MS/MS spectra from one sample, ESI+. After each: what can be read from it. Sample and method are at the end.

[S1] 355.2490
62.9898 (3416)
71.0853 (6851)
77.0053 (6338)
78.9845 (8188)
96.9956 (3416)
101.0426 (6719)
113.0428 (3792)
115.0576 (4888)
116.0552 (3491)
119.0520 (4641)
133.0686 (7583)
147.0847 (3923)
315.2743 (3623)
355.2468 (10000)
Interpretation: Small ions: 71.0853 C5H11+. No formula scored well. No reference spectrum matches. Retention 42.0 min.

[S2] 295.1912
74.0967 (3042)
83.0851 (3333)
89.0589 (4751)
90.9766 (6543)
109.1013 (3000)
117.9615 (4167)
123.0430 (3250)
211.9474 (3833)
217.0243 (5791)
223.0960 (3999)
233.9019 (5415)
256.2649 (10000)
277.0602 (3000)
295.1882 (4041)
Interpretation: Composition C17H27O4+; not identified further. A better scan would help confirm this. Some main peaks are unassigned, so the spectrum may be mixed. Retention 42.7 min.

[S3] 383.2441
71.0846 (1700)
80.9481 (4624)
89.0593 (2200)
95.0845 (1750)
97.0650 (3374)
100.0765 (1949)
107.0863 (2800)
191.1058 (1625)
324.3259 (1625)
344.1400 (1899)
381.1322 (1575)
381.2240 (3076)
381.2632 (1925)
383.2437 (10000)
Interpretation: Small ions: 107.0863 C8H11+, 100.0765 C5H10NO+, 89.0593 C4H9O2+, 71.0846 C5H11+. No formula scored well. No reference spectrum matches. Retention 42.3 min.

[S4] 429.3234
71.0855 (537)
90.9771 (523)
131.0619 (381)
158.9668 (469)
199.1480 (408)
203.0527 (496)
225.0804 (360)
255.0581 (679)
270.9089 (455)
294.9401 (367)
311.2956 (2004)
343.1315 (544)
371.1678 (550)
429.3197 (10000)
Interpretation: Small ions: 71.0855 C5H11+. No formula scored well. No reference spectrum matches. Retention 42.1 min.

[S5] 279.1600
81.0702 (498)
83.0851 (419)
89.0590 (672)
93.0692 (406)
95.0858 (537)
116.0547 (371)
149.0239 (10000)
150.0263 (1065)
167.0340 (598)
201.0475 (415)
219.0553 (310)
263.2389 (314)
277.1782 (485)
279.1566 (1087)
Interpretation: Likely formula C16H22O4 ([M+H]+, ion C16H23O4+). Class: Benzene and substituted derivatives. Retention 41.7 min.
Peak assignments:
- 81.0702 C6H9+
- 83.0851 C6H11+
- 93.0692 C7H9+
- 95.0858 C7H11+
- 149.0239 C8H5O3+
- 167.0340 C8H7O4+
- 279.1566 precursor
Candidates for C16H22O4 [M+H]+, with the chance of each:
- 0.06 Diisobutyl phthalate, CC(C)COC(=O)c1ccccc1C(=O)OCC(C)C
- 0.05 Octyl hydrogen phthalate, CCCCCCCCOC(=O)c1ccccc1C(=O)O
- 0.04 MEHP, CCCCC(CC)COC(=O)c1ccccc1C(=O)O
- 0.85 none of these

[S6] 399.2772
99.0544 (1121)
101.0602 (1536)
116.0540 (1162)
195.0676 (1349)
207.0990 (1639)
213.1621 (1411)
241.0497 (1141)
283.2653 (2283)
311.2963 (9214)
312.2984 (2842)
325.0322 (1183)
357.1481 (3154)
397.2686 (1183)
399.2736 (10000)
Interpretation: Small ions: 101.0602 C5H9O2+. No formula scored well. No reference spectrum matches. Retention 41.9 min.

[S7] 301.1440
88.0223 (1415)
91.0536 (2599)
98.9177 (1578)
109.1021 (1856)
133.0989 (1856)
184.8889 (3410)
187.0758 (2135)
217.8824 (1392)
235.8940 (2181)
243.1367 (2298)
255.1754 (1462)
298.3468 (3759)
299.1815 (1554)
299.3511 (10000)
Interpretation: Small ions: 109.1021 C8H13+, 91.0536 C7H7+. No formula scored well. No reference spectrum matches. Retention 41.6 min.

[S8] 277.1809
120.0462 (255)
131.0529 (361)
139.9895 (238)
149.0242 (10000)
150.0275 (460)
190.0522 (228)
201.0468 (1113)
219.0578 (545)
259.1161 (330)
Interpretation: Likely formula C17H24O3 ([M+H]+, ion C17H25O3+). A better scan would help confirm this. Retention 41.9 min.
Peak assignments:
- 149.0242 C8H5O3+

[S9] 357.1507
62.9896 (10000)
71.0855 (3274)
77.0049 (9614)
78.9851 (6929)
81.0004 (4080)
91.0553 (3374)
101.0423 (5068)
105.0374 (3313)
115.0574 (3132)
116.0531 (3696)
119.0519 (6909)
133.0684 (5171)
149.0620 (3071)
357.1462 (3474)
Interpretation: Small ions: 91.0553 C7H7+, 71.0855 C5H11+. Candidate ion formulas, none certain: C13H29N2O5S2+ 0.12. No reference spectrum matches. Retention 42.6 min.

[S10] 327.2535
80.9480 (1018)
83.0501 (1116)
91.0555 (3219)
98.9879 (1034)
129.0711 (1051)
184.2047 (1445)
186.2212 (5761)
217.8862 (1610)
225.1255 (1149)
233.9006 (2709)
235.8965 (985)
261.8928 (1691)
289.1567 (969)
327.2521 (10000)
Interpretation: Small ions: 83.0501 C5H7O+. No formula scored well. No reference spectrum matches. Retention 42.0 min.

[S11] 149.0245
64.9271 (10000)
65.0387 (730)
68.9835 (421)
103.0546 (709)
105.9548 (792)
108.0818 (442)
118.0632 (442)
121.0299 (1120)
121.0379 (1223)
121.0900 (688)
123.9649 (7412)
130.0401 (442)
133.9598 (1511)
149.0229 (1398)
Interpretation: Composition C8H5O3+; not identified further. Some main peaks are unassigned, so the spectrum may be mixed. Retention 41.7 min.

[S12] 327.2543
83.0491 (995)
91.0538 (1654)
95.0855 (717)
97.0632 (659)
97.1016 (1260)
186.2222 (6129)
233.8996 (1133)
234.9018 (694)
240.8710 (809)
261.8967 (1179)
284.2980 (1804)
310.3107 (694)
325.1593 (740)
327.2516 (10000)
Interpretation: Small ions: 97.1016 C7H13+, 95.0855 C7H11+, 91.0538 C7H7+. No formula scored well. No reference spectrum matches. Retention 42.1 min.

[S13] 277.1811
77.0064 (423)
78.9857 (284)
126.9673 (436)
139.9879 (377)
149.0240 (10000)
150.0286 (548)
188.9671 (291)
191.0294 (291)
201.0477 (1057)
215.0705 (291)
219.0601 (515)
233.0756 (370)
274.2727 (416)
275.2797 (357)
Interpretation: Likely formula C17H24O3 ([M+H]+, ion C17H25O3+). A better scan would help confirm this. Retention 41.9 min.
Peak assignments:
- 149.0240 C8H5O3+

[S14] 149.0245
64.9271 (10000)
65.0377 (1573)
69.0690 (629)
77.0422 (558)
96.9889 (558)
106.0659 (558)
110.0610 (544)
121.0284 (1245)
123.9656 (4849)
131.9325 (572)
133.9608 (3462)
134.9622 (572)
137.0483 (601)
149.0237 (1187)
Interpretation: Small ions: 69.0690 C5H9+. No formula scored well. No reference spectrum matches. Retention 41.7 min.

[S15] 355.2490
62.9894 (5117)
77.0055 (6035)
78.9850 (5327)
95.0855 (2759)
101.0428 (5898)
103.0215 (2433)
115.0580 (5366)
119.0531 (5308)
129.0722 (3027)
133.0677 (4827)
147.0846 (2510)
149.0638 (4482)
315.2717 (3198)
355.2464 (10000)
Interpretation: Small ions: 95.0855 C7H11+. No formula scored well. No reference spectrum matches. Retention 42.0 min.

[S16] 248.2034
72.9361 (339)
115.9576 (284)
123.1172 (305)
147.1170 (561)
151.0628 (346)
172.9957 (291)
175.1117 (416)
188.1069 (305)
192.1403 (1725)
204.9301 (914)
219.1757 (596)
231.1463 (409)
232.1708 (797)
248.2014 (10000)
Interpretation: Precursor loses C4H8 to 192.1403. No formula scored well. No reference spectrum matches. Retention 41.5 min.

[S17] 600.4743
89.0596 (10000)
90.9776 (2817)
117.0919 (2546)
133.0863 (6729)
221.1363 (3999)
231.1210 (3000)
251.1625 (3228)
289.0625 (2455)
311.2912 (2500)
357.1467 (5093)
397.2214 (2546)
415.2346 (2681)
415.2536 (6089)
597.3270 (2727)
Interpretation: Small ions: 117.0919 C6H13O2+, 89.0596 C4H9O2+. No formula scored well. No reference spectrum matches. Retention 42.8 min.

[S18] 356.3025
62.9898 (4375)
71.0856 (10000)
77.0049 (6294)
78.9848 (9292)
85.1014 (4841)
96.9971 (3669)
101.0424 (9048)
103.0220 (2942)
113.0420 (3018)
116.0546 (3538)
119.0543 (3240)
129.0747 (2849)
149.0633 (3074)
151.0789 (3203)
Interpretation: Small ions: 85.1014 C6H13+, 71.0856 C5H11+. No formula scored well. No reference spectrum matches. Retention 41.9 min.

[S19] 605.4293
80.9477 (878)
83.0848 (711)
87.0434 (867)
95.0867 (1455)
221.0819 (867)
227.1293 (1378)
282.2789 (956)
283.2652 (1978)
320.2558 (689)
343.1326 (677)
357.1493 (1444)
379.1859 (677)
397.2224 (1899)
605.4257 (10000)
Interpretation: Small ions: 95.0867 C7H11+, 87.0434 C4H7O2+, 83.0848 C6H11+. No formula scored well. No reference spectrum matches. Retention 42.7 min.

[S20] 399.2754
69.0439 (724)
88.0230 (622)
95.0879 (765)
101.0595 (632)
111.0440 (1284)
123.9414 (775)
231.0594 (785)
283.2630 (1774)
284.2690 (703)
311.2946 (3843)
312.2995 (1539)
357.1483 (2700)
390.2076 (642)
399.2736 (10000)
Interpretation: Small ions: 69.0439 C3H5N2+. No formula scored well. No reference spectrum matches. Retention 41.9 min.

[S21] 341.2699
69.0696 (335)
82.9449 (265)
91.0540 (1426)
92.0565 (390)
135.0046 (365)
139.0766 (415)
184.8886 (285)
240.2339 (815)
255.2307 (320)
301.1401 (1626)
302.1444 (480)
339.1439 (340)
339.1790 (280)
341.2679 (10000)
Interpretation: Small ions: 139.0766 C8H11O2+, 91.0540 C7H7+, 69.0696 C5H9+. No formula scored well. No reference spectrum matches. Retention 42.0 min.

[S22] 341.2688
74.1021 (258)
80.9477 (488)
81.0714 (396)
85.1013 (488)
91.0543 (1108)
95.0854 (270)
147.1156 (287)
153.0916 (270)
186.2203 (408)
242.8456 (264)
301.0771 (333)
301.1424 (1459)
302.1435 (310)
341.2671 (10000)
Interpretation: Small ions: 95.0854 C7H11+, 91.0543 C7H7+, 85.1013 C6H13+. No formula scored well. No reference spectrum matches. Retention 42.0 min.

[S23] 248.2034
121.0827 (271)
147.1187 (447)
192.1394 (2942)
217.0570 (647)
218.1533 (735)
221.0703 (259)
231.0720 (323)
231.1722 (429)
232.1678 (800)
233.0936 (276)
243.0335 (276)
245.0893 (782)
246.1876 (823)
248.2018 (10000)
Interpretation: No formula scored well. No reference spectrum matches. Retention 41.5 min.

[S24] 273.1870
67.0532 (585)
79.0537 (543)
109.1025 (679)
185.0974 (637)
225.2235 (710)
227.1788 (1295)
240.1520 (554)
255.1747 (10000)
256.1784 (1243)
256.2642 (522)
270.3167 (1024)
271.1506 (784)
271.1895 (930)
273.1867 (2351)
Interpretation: Small ions: 109.1025 C8H13+. No formula scored well. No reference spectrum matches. Retention 42.2 min.

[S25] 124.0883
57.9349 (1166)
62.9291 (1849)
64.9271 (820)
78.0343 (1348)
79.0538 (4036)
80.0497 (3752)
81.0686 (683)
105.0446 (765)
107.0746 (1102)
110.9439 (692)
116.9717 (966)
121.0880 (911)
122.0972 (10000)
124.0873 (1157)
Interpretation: Small ions: 80.0497 C5H6N+, 79.0538 C6H7+, 78.0343 C5H4N+. No formula scored well. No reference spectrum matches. Retention 42.6 min.

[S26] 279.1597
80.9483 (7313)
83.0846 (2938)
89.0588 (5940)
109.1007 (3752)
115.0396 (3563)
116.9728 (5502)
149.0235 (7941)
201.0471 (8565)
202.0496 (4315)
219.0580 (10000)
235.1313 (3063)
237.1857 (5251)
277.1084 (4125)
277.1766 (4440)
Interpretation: Tentative composition C16H23O4+. Retention 41.6 min.

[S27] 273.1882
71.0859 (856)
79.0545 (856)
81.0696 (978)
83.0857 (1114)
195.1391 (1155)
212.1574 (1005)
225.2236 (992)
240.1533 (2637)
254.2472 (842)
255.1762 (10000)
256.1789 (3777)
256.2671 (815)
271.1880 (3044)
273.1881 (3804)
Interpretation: Small ions: 83.0857 C6H11+, 81.0696 C6H9+, 71.0859 C5H11+. No formula scored well. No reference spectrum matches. Retention 42.3 min.

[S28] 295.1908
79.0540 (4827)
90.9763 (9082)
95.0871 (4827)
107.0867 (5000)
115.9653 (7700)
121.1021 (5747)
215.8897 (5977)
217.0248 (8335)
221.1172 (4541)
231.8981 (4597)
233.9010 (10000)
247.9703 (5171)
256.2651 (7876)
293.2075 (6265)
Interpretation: Tentative composition C17H27O4+. Some main peaks are unassigned, so the spectrum may be mixed. Retention 42.7 min.

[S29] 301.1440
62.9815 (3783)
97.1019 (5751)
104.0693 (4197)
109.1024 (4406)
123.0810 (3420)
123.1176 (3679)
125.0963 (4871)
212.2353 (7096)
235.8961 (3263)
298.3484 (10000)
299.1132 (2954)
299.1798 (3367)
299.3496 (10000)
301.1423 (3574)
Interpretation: Small ions: 123.1176 C9H15+, 123.0810 C8H11O+, 109.1024 C8H13+, 97.1019 C7H13+. No formula scored well. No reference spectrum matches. Retention 41.6 min.

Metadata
MS platform: maXis
Sample: run type: blank
Dataset: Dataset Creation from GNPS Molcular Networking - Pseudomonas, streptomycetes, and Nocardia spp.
Tags: paired omics, Pseudomonas, Nocardia, Streptomycetes
